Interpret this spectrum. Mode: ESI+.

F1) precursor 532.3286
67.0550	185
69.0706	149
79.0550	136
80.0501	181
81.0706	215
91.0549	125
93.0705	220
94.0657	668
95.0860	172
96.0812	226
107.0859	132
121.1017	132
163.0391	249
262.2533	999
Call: Small ions: 107.0859 C8H11+, 96.0812 C6H10N+, 95.0860 C7H11+, 94.0657 C6H8N+, 93.0705 C7H9+, 91.0549 C7H7+, 81.0706 C6H9+, 80.0501 C5H6N+, 79.0550 C6H7+, 69.0706 C5H9+, 67.0550 C5H7+. tR 467 s.

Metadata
Organism: Euphorbiaceae
Acquired on: Q-Exactive Plus
Preparation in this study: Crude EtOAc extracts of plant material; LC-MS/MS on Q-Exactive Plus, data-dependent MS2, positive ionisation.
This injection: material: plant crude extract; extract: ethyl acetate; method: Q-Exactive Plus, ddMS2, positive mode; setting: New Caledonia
Study: New Caledonian Euphorbiaceae part2
